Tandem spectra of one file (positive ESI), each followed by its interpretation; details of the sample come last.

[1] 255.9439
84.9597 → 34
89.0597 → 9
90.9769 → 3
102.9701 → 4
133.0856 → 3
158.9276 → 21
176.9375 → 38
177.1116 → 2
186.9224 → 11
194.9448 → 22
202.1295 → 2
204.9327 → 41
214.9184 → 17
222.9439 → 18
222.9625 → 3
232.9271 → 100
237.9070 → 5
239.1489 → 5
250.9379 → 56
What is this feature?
Likely inorganic or metal-containing ion. RT 33 s.

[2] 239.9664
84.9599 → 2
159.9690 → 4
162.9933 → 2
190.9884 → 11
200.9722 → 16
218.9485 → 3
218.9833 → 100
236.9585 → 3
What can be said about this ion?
Likely inorganic or metal-containing ion. RT 34 s.

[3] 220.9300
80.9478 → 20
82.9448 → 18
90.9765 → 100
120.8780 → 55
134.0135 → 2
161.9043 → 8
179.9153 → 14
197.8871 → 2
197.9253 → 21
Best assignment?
Likely inorganic or metal-containing ion. RT 37 s.

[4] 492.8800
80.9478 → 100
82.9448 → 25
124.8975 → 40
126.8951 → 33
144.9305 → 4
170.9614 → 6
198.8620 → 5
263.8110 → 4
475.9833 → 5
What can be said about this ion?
Likely inorganic or metal-containing ion. RT 37 s.

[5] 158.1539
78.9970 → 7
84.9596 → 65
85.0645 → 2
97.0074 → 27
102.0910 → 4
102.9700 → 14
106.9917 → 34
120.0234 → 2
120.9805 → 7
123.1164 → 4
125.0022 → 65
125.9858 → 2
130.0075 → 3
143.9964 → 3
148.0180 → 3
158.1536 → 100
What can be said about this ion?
Best ion formula, uncertain: C9H20NO+. Some main peaks are unassigned, so the spectrum may be mixed. RT 40 s.

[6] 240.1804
80.9477 → 3
89.0595 → 69 C4H9O2+ (C6H17NO3 lost)
90.0630 → 13
103.0389 → 2
107.0701 → 5 C4H11O3+ (C6H15NO2 lost)
121.0648 → 3
133.0856 → 34
134.0890 → 9
151.0959 → 6 C6H15O4+ (C4H11NO lost)
177.1117 → 7 C8H17O4+ (C2H9NO lost)
180.8338 → 2
184.9691 → 6
195.1223 → 100 C8H19O5+ (C2H7N lost)
198.9839 → 6
208.1328 → 84
What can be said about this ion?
Tentatively 3,6,9,12-Tetraoxatetradecan-1-ol, CCOCCOCCOCCOCCO or a related isomer (C10H22O5, [M+NH4]+). Class: Organooxygen compounds. RT 41 s.
Candidates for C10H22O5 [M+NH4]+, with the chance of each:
0.40 3,6,9,12-Tetraoxatetradecan-1-ol, CCOCCOCCOCCOCCO
0.60 not listed

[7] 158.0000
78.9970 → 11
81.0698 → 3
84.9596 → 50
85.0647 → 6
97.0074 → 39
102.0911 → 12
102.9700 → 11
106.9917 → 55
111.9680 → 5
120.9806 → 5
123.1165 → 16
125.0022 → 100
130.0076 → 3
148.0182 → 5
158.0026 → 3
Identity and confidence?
Formula: undetermined. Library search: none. RT 52 s.

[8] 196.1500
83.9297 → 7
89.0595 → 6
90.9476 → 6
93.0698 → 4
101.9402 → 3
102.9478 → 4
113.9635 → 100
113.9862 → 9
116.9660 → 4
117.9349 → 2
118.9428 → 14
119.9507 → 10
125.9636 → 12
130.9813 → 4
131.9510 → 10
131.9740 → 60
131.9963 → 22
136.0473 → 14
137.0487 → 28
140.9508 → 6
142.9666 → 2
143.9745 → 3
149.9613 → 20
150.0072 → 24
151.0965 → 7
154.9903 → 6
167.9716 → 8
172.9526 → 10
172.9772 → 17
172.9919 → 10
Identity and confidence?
Formula: undetermined. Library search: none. RT 59 s.

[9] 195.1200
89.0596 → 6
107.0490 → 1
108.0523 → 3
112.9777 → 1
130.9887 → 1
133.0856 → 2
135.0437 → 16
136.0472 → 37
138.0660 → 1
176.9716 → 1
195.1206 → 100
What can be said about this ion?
The ion is C11H16NO2+. What was isolated is the M+1 isotope of that ion. RT 59 s.

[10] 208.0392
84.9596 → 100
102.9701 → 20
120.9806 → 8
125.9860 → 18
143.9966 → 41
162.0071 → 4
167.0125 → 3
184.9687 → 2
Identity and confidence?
Probably not a sample metabolite as such: calcium adduct ion, CaC7H10N3O2+. RT 61 s.

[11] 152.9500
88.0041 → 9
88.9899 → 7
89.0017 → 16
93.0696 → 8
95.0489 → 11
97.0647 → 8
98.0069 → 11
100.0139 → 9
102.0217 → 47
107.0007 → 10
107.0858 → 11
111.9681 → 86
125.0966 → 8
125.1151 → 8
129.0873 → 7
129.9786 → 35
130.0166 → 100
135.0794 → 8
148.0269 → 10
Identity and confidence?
Formula: undetermined. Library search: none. RT 73 s.

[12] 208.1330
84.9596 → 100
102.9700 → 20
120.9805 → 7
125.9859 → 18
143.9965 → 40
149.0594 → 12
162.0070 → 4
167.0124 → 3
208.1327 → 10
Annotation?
Best ion formula, uncertain: C12H18NO2+. Some main peaks are unassigned, so the spectrum may be mixed. RT 82 s.

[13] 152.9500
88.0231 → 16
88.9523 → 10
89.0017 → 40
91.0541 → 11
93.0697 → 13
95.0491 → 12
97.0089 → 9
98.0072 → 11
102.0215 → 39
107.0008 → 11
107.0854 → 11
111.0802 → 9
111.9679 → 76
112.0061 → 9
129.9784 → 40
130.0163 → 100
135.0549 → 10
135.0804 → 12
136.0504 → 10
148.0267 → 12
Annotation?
Formula: undetermined. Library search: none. RT 112 s.

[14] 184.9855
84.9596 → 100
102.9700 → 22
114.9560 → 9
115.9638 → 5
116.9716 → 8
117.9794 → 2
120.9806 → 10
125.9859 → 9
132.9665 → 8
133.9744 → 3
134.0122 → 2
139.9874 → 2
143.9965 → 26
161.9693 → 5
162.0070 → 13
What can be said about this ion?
Likely inorganic or metal-containing ion. RT 115 s.

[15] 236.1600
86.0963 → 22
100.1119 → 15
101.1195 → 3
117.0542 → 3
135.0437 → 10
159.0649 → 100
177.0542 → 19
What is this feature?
Fragments with one fitting formula: 100.1119 C6H14N+, 86.0963 C5H12N+. Formula: undetermined. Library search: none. RT 124 s.
